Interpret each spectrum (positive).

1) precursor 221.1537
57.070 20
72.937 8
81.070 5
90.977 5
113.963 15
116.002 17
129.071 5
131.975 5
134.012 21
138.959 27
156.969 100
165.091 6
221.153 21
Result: Tentative composition C14H21O2+. A better scan would help confirm this. Much of the strong signal is not assigned to this ion. RT 367 s.

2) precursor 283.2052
57.070 5 C4H9+
69.071 6 C5H9+
89.060 7
109.101 6 C8H13+
159.081 36 C11H11O+
161.096 55 C11H13O+
243.135 46
283.205 100 C20H27O+ precursor
Result: Tentative composition C20H27O+. (p = 0.51). RT 370 s.

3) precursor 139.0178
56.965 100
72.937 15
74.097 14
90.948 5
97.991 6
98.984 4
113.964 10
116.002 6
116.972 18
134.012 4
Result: Likely inorganic or metal-containing ion. (p = 0.80). RT 370 s.

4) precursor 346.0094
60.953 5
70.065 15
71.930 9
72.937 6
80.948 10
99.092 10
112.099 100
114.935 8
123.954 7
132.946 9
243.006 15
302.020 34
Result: Mass differences fit CO2 to 302.020. Low-mass fragments fit 99.092 C5H11N2+, 70.065 C4H8N+. Often a marker: 70.065 (proline immonium); isomers are possible. RT 371 s.

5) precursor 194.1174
58.066 19 C3H8N+
71.952 23
107.049 4 C7H7O+ (loss of C4H9NO)
111.968 13
112.978 7
129.979 7
130.989 10
135.044 65 C8H7O2+ (loss of C3H9N)
148.977 4
194.117 100 C11H16NO2+ precursor
Result: Ion C11H16NO2+, likely [M]+ of C11H16NO2; structure open. (p = 0.81). RT 373 s.
Chance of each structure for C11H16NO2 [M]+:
  (4-carboxyphenyl)methyl-trimethylazanium, C[N+](C)(C)Cc1ccc(C(=O)O)cc1: 0.48
  (3-carboxyphenyl)methyl-trimethylazanium, C[N+](C)(C)Cc1cccc(C(=O)O)c1: 0.03
  other: 0.49

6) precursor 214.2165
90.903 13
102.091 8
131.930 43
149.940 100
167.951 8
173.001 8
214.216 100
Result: Likely inorganic or metal-containing ion. (p = 0.80). RT 373 s.

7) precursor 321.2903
58.904 5
66.954 6
69.045 100 C3H5N2+
77.912 6
127.132 6
169.796 6
206.251 7
321.289 76 C20H37N2O+ precursor
Result: Tentative composition C20H37N2O+. (p = 0.82). RT 373 s.

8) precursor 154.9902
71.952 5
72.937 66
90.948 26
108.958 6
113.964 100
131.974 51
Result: Likely inorganic or metal-containing ion. (p = 0.80). RT 374 s.

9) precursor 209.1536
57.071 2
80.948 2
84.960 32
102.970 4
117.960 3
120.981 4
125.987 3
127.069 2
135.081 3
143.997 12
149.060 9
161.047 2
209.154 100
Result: Ion formula C13H21O2+; adduct and structure open. A better scan would help confirm this. RT 375 s.

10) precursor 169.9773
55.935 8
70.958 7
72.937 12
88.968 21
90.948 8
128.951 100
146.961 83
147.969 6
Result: Likely inorganic or metal-containing ion. (p = 0.80). RT 376 s.

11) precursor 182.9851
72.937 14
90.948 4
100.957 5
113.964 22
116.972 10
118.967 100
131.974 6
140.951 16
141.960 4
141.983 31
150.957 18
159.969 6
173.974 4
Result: Likely inorganic or metal-containing ion. (p = 0.80). RT 377 s.

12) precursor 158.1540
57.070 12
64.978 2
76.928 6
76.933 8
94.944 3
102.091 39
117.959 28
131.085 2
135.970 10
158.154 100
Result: Ion C9H20NO+, likely [M+H]+ of C9H19NO; structure open. RT 377 s.

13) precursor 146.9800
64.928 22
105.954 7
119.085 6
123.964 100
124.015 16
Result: Likely inorganic or metal-containing ion. (p = 0.80). RT 377 s.

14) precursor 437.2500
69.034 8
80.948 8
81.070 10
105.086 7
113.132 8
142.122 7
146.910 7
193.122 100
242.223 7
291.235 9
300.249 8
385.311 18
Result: Low-mass fragments fit 113.132 C8H17+, 81.070 C6H9+, 69.034 C4H5O+. RT 377 s.

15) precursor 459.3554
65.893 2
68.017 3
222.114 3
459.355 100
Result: Tentative composition C26H48N2NaO3+. This ion alone may not settle the call. RT 378 s.

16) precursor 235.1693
57.070 21 C4H9+
69.070 2 C5H9+
82.043 2
95.085 3 C7H11+
109.101 3 C8H13+
123.045 2 C7H7O2+
179.107 27 C11H15O2+ (loss of C4H8)
224.965 2
235.169 100 C15H23O2+ precursor
Result: [M+H]+ of C15H22O2, probably 3,5-Ditert-butyl-4-hydroxybenzaldehyde, CC(C)(C)c1cc(C=O)cc(C(C)(C)C)c1O. (p = 0.87). RT 379 s.
Chance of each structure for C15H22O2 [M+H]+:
  3,5-Ditert-butyl-4-hydroxybenzaldehyde, CC(C)(C)c1cc(C=O)cc(C(C)(C)C)c1O: 0.87
  3,5-Di-tert-butylsalicylaldehyde, CC(C)(C)c1cc(C=O)c(O)c(C(C)(C)C)c1: 0.06
  other: 0.07

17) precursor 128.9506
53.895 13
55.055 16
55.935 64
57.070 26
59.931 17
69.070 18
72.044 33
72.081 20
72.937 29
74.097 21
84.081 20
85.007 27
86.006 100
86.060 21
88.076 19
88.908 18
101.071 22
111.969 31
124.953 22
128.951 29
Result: Likely inorganic or metal-containing ion. A better scan would help confirm this. (p = 0.78). RT 380 s.

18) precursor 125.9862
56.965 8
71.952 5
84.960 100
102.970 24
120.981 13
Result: Likely calcium adduct ion: CaC3H4NO2+. (p = 0.65). RT 384 s.

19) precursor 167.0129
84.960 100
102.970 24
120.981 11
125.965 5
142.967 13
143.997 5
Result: Likely inorganic or metal-containing ion. (p = 0.80). RT 385 s.

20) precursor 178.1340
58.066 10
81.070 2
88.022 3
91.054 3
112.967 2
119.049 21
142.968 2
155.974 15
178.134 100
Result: Tentative composition C10H16N3+. This spectrum alone may not be enough to confirm it. RT 387 s.

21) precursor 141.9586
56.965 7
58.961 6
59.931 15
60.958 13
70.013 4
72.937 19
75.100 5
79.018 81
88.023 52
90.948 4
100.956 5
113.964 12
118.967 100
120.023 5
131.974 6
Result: Likely inorganic or metal-containing ion. (p = 0.80). RT 387 s.

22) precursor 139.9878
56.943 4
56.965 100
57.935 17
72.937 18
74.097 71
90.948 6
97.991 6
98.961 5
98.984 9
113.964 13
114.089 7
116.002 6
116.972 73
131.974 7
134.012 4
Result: Likely inorganic or metal-containing ion. (p = 0.80). RT 389 s.

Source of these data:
Organism: Homo sapiens
Mass spectrometer: Q Exactive
Study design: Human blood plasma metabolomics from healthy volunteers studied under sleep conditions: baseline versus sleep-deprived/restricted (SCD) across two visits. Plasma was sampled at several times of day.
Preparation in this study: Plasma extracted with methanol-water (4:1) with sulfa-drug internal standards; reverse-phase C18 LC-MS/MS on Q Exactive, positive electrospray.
Sample: sampling clock time: 17:20; time: Visit1; extract: methanol-water (4:1); material: blood plasma; clinical group: sleep deprivation; method: C18 positive mode Q Exactive
Dataset: ONR Primary - Human-Plasma
